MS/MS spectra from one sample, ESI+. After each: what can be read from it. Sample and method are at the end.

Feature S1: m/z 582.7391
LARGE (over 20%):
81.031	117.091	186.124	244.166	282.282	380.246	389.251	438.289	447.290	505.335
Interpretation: Low-mass fragments fit 117.091 C6H13O2+. Retention 9.2 min.

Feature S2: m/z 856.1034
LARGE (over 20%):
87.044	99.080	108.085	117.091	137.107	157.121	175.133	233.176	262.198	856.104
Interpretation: Low-mass fragments fit 117.091 C6H13O2+, 99.080 C6H11O+, 87.044 C4H7O2+. Retention 9.2 min.

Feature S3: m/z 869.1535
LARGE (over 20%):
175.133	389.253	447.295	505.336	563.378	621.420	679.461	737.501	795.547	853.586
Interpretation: Unknown. Retention 9.2 min.

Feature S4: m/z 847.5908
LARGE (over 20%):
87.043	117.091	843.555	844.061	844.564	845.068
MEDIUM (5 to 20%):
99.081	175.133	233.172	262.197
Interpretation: Low-mass fragments fit 117.091 C6H13O2+, 99.081 C6H11O+. Retention 9.2 min.

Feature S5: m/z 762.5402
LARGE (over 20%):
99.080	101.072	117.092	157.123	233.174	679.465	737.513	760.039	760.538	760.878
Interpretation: Low-mass fragments fit 157.123 C9H17O2+. Retention 9.3 min.

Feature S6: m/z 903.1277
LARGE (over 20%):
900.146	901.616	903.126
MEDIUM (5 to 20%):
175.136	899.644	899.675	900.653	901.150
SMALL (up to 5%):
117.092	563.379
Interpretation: Low-mass fragments fit 117.092 C6H13O2+. Retention 9.3 min.

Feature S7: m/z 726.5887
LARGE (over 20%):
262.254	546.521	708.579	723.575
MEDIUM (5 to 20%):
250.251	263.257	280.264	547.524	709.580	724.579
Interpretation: Neutral losses: H2O to 708.579. Tentatively the lipid HexCer 36:2;O2 (C42H79NO8, [M+H]+). (p = 0.63). Retention 9.3 min.

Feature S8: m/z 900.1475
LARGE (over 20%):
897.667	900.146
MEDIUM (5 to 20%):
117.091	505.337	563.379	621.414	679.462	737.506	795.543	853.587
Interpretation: Low-mass fragments fit 117.091 C6H13O2+. Retention 9.3 min.

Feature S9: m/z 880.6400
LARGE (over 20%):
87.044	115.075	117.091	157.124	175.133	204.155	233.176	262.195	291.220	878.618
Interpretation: Low-mass fragments fit 115.075 C6H11O2+, 87.044 C4H7O2+. Retention 9.3 min.

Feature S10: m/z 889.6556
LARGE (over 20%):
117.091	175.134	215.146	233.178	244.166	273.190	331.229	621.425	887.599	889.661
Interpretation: No confident match or formula. Retention 9.3 min.

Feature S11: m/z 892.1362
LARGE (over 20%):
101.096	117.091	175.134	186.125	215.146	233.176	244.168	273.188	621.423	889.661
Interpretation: Low-mass fragments fit 117.091 C6H13O2+. Retention 9.3 min.

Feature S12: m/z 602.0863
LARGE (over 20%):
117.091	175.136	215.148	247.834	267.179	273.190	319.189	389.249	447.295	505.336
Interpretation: Low-mass fragments fit 117.091 C6H13O2+. Retention 9.3 min.

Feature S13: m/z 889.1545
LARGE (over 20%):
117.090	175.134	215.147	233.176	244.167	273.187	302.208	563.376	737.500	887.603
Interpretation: No confident match or formula. Retention 9.4 min.

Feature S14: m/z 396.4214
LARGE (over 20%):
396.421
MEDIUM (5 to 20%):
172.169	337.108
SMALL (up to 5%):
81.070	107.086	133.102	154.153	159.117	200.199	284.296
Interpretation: Best ion formula, uncertain: C26H54NO+. A better scan would help confirm this. Retention 9.4 min.

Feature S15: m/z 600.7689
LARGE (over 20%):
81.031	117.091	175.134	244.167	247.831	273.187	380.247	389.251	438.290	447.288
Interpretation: Low-mass fragments fit 117.091 C6H13O2+. Retention 9.4 min.

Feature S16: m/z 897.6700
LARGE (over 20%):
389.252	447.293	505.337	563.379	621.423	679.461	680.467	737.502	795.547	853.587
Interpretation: No annotation. Retention 9.4 min.

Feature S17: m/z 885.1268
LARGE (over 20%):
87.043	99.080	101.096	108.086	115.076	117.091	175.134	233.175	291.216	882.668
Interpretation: Low-mass fragments fit 117.091 C6H13O2+, 115.076 C6H11O2+, 87.043 C4H7O2+. Retention 9.4 min.

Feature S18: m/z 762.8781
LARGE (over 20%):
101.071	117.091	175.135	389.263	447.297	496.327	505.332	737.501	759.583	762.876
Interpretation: Low-mass fragments fit 101.071 C4H9N2O+. Retention 9.4 min.

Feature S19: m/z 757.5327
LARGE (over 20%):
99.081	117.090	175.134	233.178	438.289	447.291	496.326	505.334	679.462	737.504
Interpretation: Low-mass fragments fit 99.081 C6H11O+. Retention 9.5 min.

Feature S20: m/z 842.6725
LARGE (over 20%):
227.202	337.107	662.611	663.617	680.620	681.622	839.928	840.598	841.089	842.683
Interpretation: Neutral losses: C6H10O5 to 680.620, C6H12O6 to 662.611. Likely formula C48H91NO10 ([M+H]+, ion C48H92NO10+). Retention 9.5 min.

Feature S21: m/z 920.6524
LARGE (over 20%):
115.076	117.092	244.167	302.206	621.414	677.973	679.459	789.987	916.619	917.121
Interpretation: Low-mass fragments fit 115.076 C6H11O2+. Retention 9.5 min.

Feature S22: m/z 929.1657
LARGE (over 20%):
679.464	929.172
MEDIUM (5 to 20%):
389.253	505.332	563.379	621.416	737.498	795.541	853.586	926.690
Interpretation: Not annotated. Retention 9.5 min.

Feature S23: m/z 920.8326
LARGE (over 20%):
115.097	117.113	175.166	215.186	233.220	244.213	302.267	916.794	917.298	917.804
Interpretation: Low-mass fragments fit 117.113 C4H13N4+, 115.097 C4H11N4+. Retention 9.5 min.

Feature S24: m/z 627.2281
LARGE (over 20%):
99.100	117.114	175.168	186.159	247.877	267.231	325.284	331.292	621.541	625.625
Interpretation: Low-mass fragments fit 117.114 C4H13N4+. Retention 9.5 min.

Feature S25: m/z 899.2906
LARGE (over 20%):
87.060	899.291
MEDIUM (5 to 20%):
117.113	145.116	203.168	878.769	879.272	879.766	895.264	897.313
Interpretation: Low-mass fragments fit 117.113 C4H13N4+. Retention 9.5 min.

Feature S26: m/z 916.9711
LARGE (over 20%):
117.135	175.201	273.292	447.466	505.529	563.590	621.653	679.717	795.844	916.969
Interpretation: Not annotated. Retention 9.6 min.

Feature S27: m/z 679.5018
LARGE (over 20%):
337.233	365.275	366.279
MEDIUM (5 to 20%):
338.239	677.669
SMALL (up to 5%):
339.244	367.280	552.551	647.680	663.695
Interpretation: Tentative formulas, best first: C35H72N2O8P+, score 0.13. Retention 9.6 min.

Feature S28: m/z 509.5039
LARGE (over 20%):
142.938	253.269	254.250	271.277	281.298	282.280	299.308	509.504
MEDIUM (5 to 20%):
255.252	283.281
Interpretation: The ion is C32H65N2O2+. A better scan would help confirm this. Retention 9.7 min.

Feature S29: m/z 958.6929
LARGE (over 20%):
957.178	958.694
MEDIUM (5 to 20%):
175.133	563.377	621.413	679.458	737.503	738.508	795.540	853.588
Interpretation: Not annotated. Retention 9.7 min.

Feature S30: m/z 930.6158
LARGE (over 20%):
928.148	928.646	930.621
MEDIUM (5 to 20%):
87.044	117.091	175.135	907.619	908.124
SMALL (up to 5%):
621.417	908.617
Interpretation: Low-mass fragments fit 117.091 C6H13O2+, 87.044 C4H7O2+. Retention 9.7 min.

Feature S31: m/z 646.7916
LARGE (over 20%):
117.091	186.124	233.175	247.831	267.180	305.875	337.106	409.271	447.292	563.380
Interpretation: No annotation. Retention 9.8 min.

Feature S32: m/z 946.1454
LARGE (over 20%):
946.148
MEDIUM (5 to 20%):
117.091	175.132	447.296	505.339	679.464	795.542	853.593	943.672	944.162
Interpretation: Low-mass fragments fit 117.091 C6H13O2+. Retention 9.8 min.

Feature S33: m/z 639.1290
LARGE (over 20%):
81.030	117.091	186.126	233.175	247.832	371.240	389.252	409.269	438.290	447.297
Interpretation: Low-mass fragments fit 117.091 C6H13O2+. Retention 9.8 min.

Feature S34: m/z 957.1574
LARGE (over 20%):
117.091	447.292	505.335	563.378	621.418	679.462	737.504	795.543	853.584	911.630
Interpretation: Low-mass fragments fit 117.091 C6H13O2+. Retention 9.8 min.

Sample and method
Source: Homo sapiens
Instrument: maXis
Material: feces
Dataset: Danone fermentation study
